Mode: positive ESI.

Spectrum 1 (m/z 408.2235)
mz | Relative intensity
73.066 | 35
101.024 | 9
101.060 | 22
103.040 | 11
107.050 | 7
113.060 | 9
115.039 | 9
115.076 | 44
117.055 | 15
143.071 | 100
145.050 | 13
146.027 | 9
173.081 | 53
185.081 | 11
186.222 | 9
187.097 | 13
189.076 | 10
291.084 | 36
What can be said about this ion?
Fragments with one fitting formula: 117.055 C5H9O3+, 115.039 C5H7O3+, 103.040 C4H7O3+, 101.060 C5H9O2+, 101.024 C4H5O3+, 73.066 C4H9O+. Candidate ion formulas, none certain: C18H34NO9+ 0.49. Retention time: 295 s.

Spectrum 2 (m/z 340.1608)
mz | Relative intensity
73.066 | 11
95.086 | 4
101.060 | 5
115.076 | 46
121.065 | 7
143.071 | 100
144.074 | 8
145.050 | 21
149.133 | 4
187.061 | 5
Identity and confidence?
Candidate ion formulas, none certain: C13H26NO9+ 0.62. The first would be C13H22O9 as [M+NH4]+. Assuming C13H26NO9+: fragment formulas: 187.061 C8H11O5+, 149.133 C11H17+, 145.050 C6H9O4+, 121.065 C8H9O+, 115.076 C6H11O2+, 101.060 C5H9O2+, 95.086 C7H11+, 73.066 C4H9O+. Retention time: 295 s.

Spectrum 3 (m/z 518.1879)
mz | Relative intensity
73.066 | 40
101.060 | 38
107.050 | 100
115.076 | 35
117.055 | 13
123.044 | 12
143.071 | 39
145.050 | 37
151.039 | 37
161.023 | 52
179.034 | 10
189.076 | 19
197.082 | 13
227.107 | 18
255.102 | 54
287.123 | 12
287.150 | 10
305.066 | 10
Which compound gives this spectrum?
Best ion formula, uncertain: C22H32NO13+. Retention time: 295 s.
Peaks:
287.150 = C14H23O6+
255.102 = C16H15O3+
227.107 = C15H15O2+
197.082 = C10H13O4+
189.076 = C8H13O5+
179.034 = C9H7O4+
161.023 = C9H5O3+
151.039 = C8H7O3+
145.050 = C6H9O4+
123.044 = C7H7O2+
117.055 = C5H9O3+
115.076 = C6H11O2+
107.050 = C7H7O+
101.060 = C5H9O2+
73.066 = C4H9O+

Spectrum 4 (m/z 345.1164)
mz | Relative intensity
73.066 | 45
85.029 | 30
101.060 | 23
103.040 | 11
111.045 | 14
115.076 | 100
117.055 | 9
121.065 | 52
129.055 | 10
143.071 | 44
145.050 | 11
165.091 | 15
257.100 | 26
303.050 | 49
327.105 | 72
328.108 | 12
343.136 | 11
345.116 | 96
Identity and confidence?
Best ion formula, uncertain: C13H22NaO9+. This ion alone may not settle the call. Retention time: 296 s.
Peaks:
345.116 = precursor
327.105 = C13H20NaO8+ (loss of H2O)
257.100 = C10H18NaO6+ (loss of C3H4O3)
165.091 = C10H13O2+
145.050 = C6H9O4+
129.055 = C6H9O3+
121.065 = C8H9O+
117.055 = C5H9O3+
115.076 = C6H11O2+
111.045 = C6H7O2+
103.040 = C4H7O3+
101.060 = C5H9O2+
85.029 = C4H5O2+
73.066 = C4H9O+

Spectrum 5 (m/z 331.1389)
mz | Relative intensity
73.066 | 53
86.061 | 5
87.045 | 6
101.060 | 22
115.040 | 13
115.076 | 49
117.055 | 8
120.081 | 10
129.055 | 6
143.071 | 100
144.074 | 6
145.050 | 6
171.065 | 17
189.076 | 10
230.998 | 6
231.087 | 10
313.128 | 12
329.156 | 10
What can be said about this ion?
Best ion formula, uncertain: C15H23O8+. This scan alone may not settle the call. Retention time: 296 s.
Peaks:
313.128 = C15H21O7+ (loss of H2O)
231.087 = C10H15O6+
189.076 = C8H13O5+
171.065 = C8H11O4+
145.050 = C6H9O4+
129.055 = C6H9O3+
117.055 = C5H9O3+
115.076 = C6H11O2+
115.040 = C5H7O3+
101.060 = C5H9O2+
87.045 = C4H7O2+
73.066 = C4H9O+

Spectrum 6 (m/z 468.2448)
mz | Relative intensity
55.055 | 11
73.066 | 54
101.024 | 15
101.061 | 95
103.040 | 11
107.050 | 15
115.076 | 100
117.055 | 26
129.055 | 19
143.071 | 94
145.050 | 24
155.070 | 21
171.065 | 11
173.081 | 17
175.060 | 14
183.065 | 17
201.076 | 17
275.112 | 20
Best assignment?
Fragments with one fitting formula: 117.055 C5H9O3+, 103.040 C4H7O3+, 101.061 C5H9O2+, 101.024 C4H5O3+, 73.066 C4H9O+, 55.055 C4H7+. Candidate ion formulas, none certain: C20H38NO11+ 0.45. Retention time: 296 s.

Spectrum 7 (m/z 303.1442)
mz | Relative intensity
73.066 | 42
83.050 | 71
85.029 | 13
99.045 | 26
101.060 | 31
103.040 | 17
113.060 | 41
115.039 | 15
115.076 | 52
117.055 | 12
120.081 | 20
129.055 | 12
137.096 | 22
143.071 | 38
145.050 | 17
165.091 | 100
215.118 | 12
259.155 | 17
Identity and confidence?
Precursor loses CO2 to 259.155. Candidate ion formulas, none certain: C14H23O7+ 0.74. The first would be C14H22O7 as [M+H]+. Assuming C14H23O7+: peaks explained: 259.155 C13H23O5+, 165.091 C10H13O2+, 145.050 C6H9O4+, 137.096 C9H13O+, 129.055 C6H9O3+, 117.055 C5H9O3+, 115.076 C6H11O2+, 115.039 C5H7O3+, 113.060 C6H9O2+, 103.040 C4H7O3+, 101.060 C5H9O2+, 99.045 C5H7O2+, 85.029 C4H5O2+, 83.050 C5H7O+, 73.066 C4H9O+. Retention time: 296 s.

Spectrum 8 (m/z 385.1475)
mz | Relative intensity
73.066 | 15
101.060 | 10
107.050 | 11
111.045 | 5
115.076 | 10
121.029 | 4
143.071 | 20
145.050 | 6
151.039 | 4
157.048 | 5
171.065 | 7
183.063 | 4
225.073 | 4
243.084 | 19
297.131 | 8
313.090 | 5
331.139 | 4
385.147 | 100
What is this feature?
Likely formula C16H26O9 ([M+Na]+, ion C16H26NaO9+). This ion alone may not settle the call. Retention time: 296 s.
Peaks:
385.147 = precursor
313.090 = C12H18NaO8+ (loss of C4H8O)
297.131 = C13H22NaO6+ (loss of C3H4O3)
243.084 = C9H16NaO6+
225.073 = C9H14NaO5+
183.063 = C7H12NaO4+
171.065 = C8H11O4+
157.048 = C5H10NaO4+
151.039 = C8H7O3+
145.050 = C6H9O4+
121.029 = C7H5O2+
115.076 = C6H11O2+
111.045 = C6H7O2+
107.050 = C7H7O+
101.060 = C5H9O2+
73.066 = C4H9O+

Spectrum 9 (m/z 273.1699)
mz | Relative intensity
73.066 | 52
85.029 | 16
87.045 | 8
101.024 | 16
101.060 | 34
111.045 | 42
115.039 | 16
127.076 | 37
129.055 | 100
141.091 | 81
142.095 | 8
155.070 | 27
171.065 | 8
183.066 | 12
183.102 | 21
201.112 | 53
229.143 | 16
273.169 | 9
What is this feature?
Candidate ion formulas, none certain: C14H25O5+ 0.79. The first would be C14H24O5 as [M+H]+. Assuming C14H25O5+: peaks explained: 229.143 C12H21O4+, 201.112 C10H17O4+, 183.102 C10H15O3+, 171.065 C8H11O4+, 155.070 C8H11O3+, 141.091 C8H13O2+, 129.055 C6H9O3+, 127.076 C7H11O2+, 115.039 C5H7O3+, 111.045 C6H7O2+, 101.060 C5H9O2+, 101.024 C4H5O3+, 87.045 C4H7O2+, 85.029 C4H5O2+, 73.066 C4H9O+. Retention time: 297 s.

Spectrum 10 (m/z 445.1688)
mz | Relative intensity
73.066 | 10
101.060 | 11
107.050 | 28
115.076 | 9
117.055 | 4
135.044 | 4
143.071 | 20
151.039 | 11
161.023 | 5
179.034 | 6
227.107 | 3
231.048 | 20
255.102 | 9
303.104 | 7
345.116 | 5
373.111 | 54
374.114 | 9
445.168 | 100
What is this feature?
Fragments with one fitting formula: 117.055 C5H9O3+, 101.060 C5H9O2+, 73.066 C4H9O+. Retention time: 297 s.

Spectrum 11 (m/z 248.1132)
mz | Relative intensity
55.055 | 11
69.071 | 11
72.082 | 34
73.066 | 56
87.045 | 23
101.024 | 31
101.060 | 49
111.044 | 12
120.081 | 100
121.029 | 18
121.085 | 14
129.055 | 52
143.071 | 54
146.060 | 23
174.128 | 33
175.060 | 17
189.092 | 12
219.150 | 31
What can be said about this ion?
Best ion formula, uncertain: C10H18NO6+. This scan alone may not settle the call. Retention time: 298 s.
Peaks:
175.060 = C7H11O5+ (loss of C3H7NO)
146.060 = C9H8NO+
129.055 = C6H9O3+
121.029 = C7H5O2+
120.081 = C8H10N+
111.044 = C6H7O2+
101.060 = C5H9O2+
101.024 = C4H5O3+
87.045 = C4H7O2+
73.066 = C4H9O+
72.082 = C4H10N+
69.071 = C5H9+
55.055 = C4H7+

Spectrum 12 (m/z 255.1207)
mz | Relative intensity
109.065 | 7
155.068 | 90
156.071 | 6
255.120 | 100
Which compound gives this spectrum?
Best ion formula, uncertain: C11H20NaO5+. This ion alone may not settle the call. Retention time: 299 s.
Peaks:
255.120 = precursor
155.068 = C6H12NaO3+
109.065 = C7H9O+

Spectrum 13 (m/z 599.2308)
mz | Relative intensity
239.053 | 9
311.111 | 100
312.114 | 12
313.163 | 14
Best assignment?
Candidate ion formulas, none certain: C26H40NaO14+ 0.49. Retention time: 299 s.

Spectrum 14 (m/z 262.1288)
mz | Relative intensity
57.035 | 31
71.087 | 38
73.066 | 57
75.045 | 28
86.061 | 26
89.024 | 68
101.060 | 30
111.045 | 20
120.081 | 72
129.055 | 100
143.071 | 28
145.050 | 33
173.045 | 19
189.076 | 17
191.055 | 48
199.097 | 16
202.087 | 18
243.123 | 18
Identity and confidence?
Best ion formula, uncertain: C11H20NO6+. This scan alone may not settle the call. Retention time: 299 s.
Peaks:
199.097 = C10H15O4+ (loss of CH5NO2)
191.055 = C7H11O6+ (loss of C4H9N)
189.076 = C8H13O5+ (loss of C3H7NO)
173.045 = C7H9O5+ (loss of C4H11NO)
145.050 = C6H9O4+
129.055 = C6H9O3+
111.045 = C6H7O2+
101.060 = C5H9O2+
89.024 = C3H5O3+
75.045 = C3H7O2+
73.066 = C4H9O+
71.087 = C5H11+
57.035 = C3H5O+

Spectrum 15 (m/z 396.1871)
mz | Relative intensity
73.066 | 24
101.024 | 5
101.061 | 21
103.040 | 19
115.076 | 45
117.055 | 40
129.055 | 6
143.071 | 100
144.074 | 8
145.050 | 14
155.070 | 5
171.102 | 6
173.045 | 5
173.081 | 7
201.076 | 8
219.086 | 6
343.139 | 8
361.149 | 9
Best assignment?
Best ion formula, uncertain: C16H30NO10+. Retention time: 299 s.
Peaks:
361.149 = C16H25O9+ (loss of H2O + NH3)
343.139 = C16H23O8+ (loss of 2 H2O + NH3)
219.086 = C9H15O6+
201.076 = C9H13O5+
173.081 = C8H13O4+
173.045 = C7H9O5+
171.102 = C9H15O3+
155.070 = C8H11O3+
145.050 = C6H9O4+
129.055 = C6H9O3+
117.055 = C5H9O3+
115.076 = C6H11O2+
103.040 = C4H7O3+
101.061 = C5H9O2+
101.024 = C4H5O3+
73.066 = C4H9O+

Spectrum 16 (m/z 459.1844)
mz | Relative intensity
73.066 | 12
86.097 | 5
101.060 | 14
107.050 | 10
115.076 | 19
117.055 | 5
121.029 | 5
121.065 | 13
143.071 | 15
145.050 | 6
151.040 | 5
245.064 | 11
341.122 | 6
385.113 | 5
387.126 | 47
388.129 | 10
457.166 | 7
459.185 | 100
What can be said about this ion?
Fragments with one fitting formula: 117.055 C5H9O3+, 101.060 C5H9O2+, 86.097 C5H12N+, 73.066 C4H9O+. Retention time: 299 s.

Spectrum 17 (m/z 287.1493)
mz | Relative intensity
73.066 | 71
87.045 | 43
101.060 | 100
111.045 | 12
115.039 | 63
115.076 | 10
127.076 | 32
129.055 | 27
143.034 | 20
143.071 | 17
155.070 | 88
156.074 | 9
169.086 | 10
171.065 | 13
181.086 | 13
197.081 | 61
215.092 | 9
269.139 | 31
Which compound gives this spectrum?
Best ion formula, uncertain: C14H23O6+. The call may need more than this one scan. Retention time: 300 s.
Peaks:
269.139 = C14H21O5+ (loss of H2O)
215.092 = C10H15O5+ (loss of C4H8O)
197.081 = C10H13O4+ (loss of C4H10O2)
181.086 = C10H13O3+
171.065 = C8H11O4+
169.086 = C9H13O3+
155.070 = C8H11O3+
143.034 = C6H7O4+
129.055 = C6H9O3+
127.076 = C7H11O2+
115.076 = C6H11O2+
115.039 = C5H7O3+
111.045 = C6H7O2+
101.060 = C5H9O2+
87.045 = C4H7O2+
73.066 = C4H9O+

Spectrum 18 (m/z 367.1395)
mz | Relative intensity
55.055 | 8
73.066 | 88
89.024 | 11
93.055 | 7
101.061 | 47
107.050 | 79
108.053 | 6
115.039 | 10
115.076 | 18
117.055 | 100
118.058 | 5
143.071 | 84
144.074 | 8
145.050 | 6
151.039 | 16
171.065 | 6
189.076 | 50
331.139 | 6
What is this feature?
Candidate ion formulas, none certain: C18H23O8+ 0.55; C19H19N4O4+ 0.39. The first would be C18H22O8 as [M+H]+. Assuming C18H23O8+: assigned ions: 189.076 C8H13O5+, 171.065 C8H11O4+, 151.039 C8H7O3+, 145.050 C6H9O4+, 117.055 C5H9O3+, 115.076 C6H11O2+, 115.039 C5H7O3+, 107.050 C7H7O+, 101.061 C5H9O2+, 93.055 C3H9O3+, 89.024 C3H5O3+, 73.066 C4H9O+, 55.055 C4H7+. Retention time: 300 s.

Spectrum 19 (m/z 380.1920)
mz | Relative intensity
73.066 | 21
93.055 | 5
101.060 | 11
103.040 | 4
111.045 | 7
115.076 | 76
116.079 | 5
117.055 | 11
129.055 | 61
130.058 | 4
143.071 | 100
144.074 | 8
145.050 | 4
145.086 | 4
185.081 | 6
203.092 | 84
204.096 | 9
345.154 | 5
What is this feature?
Likely formula C16H26O9 ([M+NH4]+, ion C16H30NO9+). Retention time: 300 s.
Peaks:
345.154 = C16H25O8+ (loss of H2O + NH3)
203.092 = C9H15O5+
185.081 = C9H13O4+
145.086 = C7H13O3+
145.050 = C6H9O4+
129.055 = C6H9O3+
117.055 = C5H9O3+
115.076 = C6H11O2+
111.045 = C6H7O2+
103.040 = C4H7O3+
101.060 = C5H9O2+
93.055 = C3H9O3+
73.066 = C4H9O+

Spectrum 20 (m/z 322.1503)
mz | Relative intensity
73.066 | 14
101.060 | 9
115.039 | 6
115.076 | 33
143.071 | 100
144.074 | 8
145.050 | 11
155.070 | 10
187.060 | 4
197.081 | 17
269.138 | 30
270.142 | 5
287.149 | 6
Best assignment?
Best ion formula, uncertain: C13H24NO8+. Retention time: 302 s.
Peaks:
197.081 = C10H13O4+
187.060 = C8H11O5+
155.070 = C8H11O3+
145.050 = C6H9O4+
115.076 = C6H11O2+
115.039 = C5H7O3+
101.060 = C5H9O2+
73.066 = C4H9O+

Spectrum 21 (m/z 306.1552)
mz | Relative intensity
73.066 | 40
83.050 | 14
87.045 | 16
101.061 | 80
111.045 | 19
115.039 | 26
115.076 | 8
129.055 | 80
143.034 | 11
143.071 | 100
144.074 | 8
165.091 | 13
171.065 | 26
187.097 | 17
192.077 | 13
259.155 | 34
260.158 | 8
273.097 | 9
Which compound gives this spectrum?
Best ion formula, uncertain: C13H24NO7+. Retention time: 302 s.
Peaks:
187.097 = C9H15O4+
171.065 = C8H11O4+
165.091 = C10H13O2+
143.034 = C6H7O4+
129.055 = C6H9O3+
115.076 = C6H11O2+
115.039 = C5H7O3+
111.045 = C6H7O2+
101.061 = C5H9O2+
87.045 = C4H7O2+
83.050 = C5H7O+
73.066 = C4H9O+

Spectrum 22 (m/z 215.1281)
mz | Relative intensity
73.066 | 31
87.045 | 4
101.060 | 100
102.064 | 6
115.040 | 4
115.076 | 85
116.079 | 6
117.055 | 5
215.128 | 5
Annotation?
Best ion formula, uncertain: C11H19O4+. Retention time: 303 s.
Peaks:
215.128 = precursor
117.055 = C5H9O3+ (loss of C6H10O)
115.076 = C6H11O2+
115.040 = C5H7O3+
101.060 = C5H9O2+
87.045 = C4H7O2+
73.066 = C4H9O+

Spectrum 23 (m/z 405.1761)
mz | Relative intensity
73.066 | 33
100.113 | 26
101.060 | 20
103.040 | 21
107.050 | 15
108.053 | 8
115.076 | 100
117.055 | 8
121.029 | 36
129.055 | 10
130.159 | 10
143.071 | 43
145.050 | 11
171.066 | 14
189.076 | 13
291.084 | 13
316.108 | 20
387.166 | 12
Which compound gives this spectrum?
Precursor loses H2O to 387.166. Candidate ion formulas, none certain: C19H25N4O6+ 0.53. The first would be C19H24N4O6 as [M+H]+. Assuming C19H25N4O6+: assigned ions: 387.166 C19H23N4O5+, 316.108 C19H14N3O2+, 189.076 C8H13O5+, 171.066 C8H11O4+, 145.050 C6H9O4+, 129.055 C6H9O3+, 121.029 C7H5O2+, 117.055 C5H9O3+, 115.076 C6H11O2+, 107.050 C7H7O+, 103.040 C4H7O3+, 101.060 C5H9O2+, 100.113 C6H14N+, 73.066 C4H9O+. Retention time: 304 s.

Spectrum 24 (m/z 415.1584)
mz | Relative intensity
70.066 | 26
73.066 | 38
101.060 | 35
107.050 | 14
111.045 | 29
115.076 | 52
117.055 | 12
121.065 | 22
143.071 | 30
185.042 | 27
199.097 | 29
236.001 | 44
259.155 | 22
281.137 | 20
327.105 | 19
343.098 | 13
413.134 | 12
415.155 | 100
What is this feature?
Fragments with one fitting formula: 117.055 C5H9O3+, 107.050 C7H7O+, 101.060 C5H9O2+, 73.066 C4H9O+, 70.066 C4H8N+. Often a marker: 70.066 (proline immonium); isomers are possible. Retention time: 304 s.

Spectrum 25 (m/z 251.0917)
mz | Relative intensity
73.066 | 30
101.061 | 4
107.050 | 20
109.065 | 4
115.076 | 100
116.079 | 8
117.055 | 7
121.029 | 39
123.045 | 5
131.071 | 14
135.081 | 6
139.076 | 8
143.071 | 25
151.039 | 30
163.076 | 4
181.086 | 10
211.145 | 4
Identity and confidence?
Best ion formula, uncertain: C13H15O5+. Retention time: 305 s.
Peaks:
181.086 = C10H13O3+ (loss of C3H2O2)
163.076 = C10H11O2+ (loss of C3H4O3)
151.039 = C8H7O3+
139.076 = C8H11O2+
135.081 = C9H11O+
131.071 = C6H11O3+
123.045 = C7H7O2+
121.029 = C7H5O2+
117.055 = C5H9O3+
115.076 = C6H11O2+
109.065 = C7H9O+
107.050 = C7H7O+
101.061 = C5H9O2+
73.066 = C4H9O+

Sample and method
Species: Fusarium fujikuroi
Acquired on: Q Exactive
Medium: high-nitrogen ICI medium (60 mM NH4NO3)
Material: culture extract
Treatment: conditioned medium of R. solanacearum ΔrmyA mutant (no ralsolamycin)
Study: Fusarium
MassIVE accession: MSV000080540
